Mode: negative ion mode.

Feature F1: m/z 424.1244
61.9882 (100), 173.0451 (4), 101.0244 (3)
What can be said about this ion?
Candidate ion formulas, none certain: C19H22NO10- 0.78. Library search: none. CE 27.5.

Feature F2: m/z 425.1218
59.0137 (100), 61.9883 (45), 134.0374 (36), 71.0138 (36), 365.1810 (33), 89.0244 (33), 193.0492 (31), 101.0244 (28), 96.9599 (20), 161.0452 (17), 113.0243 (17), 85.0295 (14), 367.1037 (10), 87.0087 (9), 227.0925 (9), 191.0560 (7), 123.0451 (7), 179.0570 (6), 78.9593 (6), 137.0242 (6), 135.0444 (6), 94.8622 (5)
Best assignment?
By mass alone: 123.0451 C7H7O2-, 113.0243 C5H5O3-, 101.0244 C4H5O3-, 89.0244 C3H5O3-, 87.0087 C3H3O3-, 85.0295 C4H5O2-, 71.0138 C3H3O2-, 59.0137 C2H3O2-. Formula: undetermined. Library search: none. CE 27.5.

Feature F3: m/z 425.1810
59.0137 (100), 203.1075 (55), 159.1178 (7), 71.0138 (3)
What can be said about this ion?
By mass alone: 159.1178 C12H15-, 59.0137 C2H3O2-. Candidate ion formulas, none certain: C15H30N4O8P- 0.09. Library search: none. CE 27.5.

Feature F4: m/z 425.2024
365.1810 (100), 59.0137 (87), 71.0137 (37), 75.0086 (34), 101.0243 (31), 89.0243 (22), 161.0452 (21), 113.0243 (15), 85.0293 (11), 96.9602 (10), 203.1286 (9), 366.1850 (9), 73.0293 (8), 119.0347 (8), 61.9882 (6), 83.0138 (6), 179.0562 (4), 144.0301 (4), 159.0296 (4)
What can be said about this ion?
Composition C18H33O11-; not identified further. CE 27.5.
Peak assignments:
  59.0137: C2H3O2-
  71.0137: C3H3O2-
  73.0293: C3H5O2-
  75.0086: C2H3O3-
  83.0138: C4H3O2-
  85.0293: C4H5O2-
  89.0243: C3H5O3-
  101.0243: C4H5O3-
  113.0243: C5H5O3-
  119.0347: C4H7O4-
  161.0452: C6H9O5-
  179.0562: C6H11O6-
  203.1286: C10H19O4-

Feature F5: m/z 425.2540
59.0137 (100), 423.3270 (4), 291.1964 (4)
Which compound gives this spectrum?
Tentative composition C23H37O7-. CE 27.5.
Peak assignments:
  59.0137: C2H3O2-

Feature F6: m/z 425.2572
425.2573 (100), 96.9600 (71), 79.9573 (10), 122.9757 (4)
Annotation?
[M-H]- of C20H42O7S; a weak lead is 2-[2-(2-tetradecoxyethoxy)ethoxy]ethyl hydrogen sulfate, CCCCCCCCCCCCCCOCCOCCOCCOS(=O)(=O)O or something close to it. CE 27.5.
Peak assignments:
  96.9600: HO4S-
  122.9757: C2H3O4S-
  425.2573: C20H41O7S- precursor
Ranked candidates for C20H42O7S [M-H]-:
  2-[2-(2-tetradecoxyethoxy)ethoxy]ethyl hydrogen sulfate, CCCCCCCCCCCCCCOCCOCCOCCOS(=O)(=O)O: 51%
  none of these: 49%

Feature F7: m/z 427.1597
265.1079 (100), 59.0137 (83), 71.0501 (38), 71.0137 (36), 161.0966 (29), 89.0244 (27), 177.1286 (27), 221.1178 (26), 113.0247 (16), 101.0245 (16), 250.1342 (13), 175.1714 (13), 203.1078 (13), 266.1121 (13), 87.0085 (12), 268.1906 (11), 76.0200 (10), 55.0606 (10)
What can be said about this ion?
Tentative composition C20H27O10-. CE 27.5.
Peak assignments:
  59.0137: C2H3O2-
  71.0137: C3H3O2-
  71.0501: C4H7O-
  87.0085: C3H3O3-
  89.0244: C3H5O3-
  101.0245: C4H5O3-
  113.0247: C5H5O3-
  177.1286: C12H17O-
  203.1078: C13H15O2-
  265.1079: C14H17O5-

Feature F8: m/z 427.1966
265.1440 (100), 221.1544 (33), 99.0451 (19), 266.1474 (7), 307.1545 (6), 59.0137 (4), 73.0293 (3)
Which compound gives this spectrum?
Likely formula C21H32O9 ([M-H]-, ion C21H31O9-). CE 27.5.

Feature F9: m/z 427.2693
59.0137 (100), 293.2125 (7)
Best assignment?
Tentative composition C23H39O7-. CE 27.5.
Peak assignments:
  59.0137: C2H3O2-
  293.2125: C18H29O3-

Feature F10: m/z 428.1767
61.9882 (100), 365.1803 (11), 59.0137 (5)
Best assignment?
By mass alone: 59.0137 C2H3O2-. Candidate ion formulas, none certain: C20H32NO5P2- 0.12. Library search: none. CE 27.5.

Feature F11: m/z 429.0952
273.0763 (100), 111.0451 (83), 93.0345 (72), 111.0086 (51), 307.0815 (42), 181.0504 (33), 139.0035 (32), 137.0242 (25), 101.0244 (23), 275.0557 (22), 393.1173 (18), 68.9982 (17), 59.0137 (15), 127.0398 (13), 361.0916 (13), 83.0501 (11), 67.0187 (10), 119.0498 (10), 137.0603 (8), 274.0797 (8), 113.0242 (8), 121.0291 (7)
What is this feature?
By mass alone: 113.0242 C5H5O3-, 111.0451 C6H7O2-, 111.0086 C5H3O3-, 101.0244 C4H5O3-, 93.0345 C6H5O-, 83.0501 C5H7O-, 67.0187 C4H3O-, 59.0137 C2H3O2-. Formula: undetermined. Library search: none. CE 27.5.

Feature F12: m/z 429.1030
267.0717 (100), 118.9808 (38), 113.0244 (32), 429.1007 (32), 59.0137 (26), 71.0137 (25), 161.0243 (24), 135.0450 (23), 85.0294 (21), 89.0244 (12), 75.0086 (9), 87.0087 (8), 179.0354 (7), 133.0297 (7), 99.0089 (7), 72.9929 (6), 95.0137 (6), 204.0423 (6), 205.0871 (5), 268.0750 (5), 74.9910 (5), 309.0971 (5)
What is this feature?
Composition C18H21O12-; not identified further. CE 27.5.
Peak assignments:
  59.0137: C2H3O2-
  71.0137: C3H3O2-
  72.9929: C2HO3-
  75.0086: C2H3O3-
  85.0294: C4H5O2-
  87.0087: C3H3O3-
  89.0244: C3H5O3-
  95.0137: C5H3O2-
  99.0089: C4H3O3-
  113.0244: C5H5O3-
  133.0297: C8H5O2-
  135.0450: C8H7O2-
  161.0243: C9H5O3-
  179.0354: C9H7O4-
  205.0871: C12H13O3-
  429.1007: C18H21O12- precursor

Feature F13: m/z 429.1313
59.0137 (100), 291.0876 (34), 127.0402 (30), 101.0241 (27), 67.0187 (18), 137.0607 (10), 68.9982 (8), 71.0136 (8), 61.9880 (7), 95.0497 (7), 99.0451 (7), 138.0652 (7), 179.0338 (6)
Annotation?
By mass alone: 127.0402 C6H7O3-, 101.0241 C4H5O3-, 99.0451 C5H7O2-, 71.0136 C3H3O2-, 67.0187 C4H3O-, 59.0137 C2H3O2-. Candidate ion formulas, none certain: C21H21N2O8- 0.36. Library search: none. CE 27.5.

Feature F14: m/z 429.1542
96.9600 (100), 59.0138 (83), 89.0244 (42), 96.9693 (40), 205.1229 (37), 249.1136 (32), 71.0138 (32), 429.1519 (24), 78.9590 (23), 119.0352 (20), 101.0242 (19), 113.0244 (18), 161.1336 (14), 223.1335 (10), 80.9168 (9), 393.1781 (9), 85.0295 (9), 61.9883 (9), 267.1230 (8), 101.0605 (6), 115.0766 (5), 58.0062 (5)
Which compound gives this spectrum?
By mass alone: 161.1336 C12H17-, 119.0352 C4H7O4-, 115.0766 C6H11O2-, 113.0244 C5H5O3-, 101.0242 C4H5O3-, 89.0244 C3H5O3-, 85.0295 C4H5O2-, 71.0138 C3H3O2-, 59.0138 C2H3O2-. Formula: undetermined. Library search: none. CE 27.5.

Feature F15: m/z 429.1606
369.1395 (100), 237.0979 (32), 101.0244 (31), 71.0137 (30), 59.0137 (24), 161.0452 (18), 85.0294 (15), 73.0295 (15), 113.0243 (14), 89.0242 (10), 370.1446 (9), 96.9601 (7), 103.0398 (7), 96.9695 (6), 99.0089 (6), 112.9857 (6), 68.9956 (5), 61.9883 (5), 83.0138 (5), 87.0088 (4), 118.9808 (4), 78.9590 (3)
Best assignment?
Likely formula C14H26O11 ([M+CH3COO]-, ion C16H29O13-). CE 27.5.
Peak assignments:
  59.0137: C2H3O2-
  71.0137: C3H3O2-
  73.0295: C3H5O2-
  83.0138: C4H3O2-
  85.0294: C4H5O2-
  87.0088: C3H3O3-
  89.0242: C3H5O3-
  99.0089: C4H3O3-
  101.0244: C4H5O3-
  103.0398: C4H7O3-
  113.0243: C5H5O3-
  161.0452: C6H9O5-
  237.0979: C9H17O7-

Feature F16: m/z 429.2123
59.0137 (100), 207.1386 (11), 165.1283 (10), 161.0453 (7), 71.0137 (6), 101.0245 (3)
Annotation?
Likely formula C21H34O9 ([M-H]-, ion C21H33O9-). CE 27.5.
Peak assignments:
  59.0137: C2H3O2-
  71.0137: C3H3O2-
  161.0453: C6H9O5-
  165.1283: C11H17O-

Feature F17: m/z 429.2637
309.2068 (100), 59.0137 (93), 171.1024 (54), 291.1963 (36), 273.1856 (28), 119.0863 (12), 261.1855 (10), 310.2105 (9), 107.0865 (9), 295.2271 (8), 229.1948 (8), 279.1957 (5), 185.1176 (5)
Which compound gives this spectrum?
By mass alone: 107.0865 C8H11-, 59.0137 C2H3O2-. Formula: undetermined. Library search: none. CE 27.5.

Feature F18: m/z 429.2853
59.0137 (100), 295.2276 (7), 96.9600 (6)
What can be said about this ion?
Tentative composition C23H41O7-. CE 27.5.
Peak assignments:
  59.0137: C2H3O2-
  295.2276: C18H31O3-

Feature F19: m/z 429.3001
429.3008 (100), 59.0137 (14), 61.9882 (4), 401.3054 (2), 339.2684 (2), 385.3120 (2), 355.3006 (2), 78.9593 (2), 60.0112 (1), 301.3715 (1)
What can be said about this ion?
Precursor loses CO to 401.3054, CO2 to 385.3120, C2H2O3 to 355.3006. By mass alone: 59.0137 C2H3O2-. Formula: undetermined. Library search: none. CE 27.5.

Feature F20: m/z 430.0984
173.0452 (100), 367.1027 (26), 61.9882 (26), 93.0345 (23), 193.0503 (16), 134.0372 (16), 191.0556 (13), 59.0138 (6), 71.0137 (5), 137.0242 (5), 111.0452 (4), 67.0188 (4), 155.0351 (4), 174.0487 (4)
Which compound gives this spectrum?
By mass alone: 93.0345 C6H5O-, 71.0137 C3H3O2-, 59.0138 C2H3O2-. Formula: undetermined. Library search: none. CE 27.5.

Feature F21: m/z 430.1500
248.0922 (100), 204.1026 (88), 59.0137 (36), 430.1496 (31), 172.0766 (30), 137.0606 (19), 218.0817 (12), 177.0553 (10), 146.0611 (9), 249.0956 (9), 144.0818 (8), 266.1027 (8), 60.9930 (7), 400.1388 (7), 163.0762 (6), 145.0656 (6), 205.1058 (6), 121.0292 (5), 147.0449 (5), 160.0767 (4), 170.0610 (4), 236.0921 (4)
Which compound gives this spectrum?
Tentative composition C22H24NO8-. CE 27.5.
Peak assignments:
  59.0137: C2H3O2-
  60.9930: CHO3-
  121.0292: C7H5O2-
  137.0606: C8H9O2-
  144.0818: C10H10N-
  145.0656: C10H9O-
  146.0611: C9H8NO-
  147.0449: C9H7O2-
  160.0767: C10H10NO-
  163.0762: C10H11O2-
  170.0610: C11H8NO-
  172.0766: C11H10NO-
  177.0553: C10H9O3-
  204.1026: C12H14NO2-
  430.1496: C22H24NO8- precursor

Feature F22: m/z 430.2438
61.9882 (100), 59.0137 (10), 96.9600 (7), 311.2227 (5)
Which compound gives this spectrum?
By mass alone: 59.0137 C2H3O2-. Candidate ion formulas, none certain: C21H36NO8- 0.30. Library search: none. CE 27.5.

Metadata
Organism listed for the study: Osmanthus fragrans
MS platform: Q Exactive
Data set: Reference metabolome of Osmanthus fragrans, several tissues, redundant spectra removed
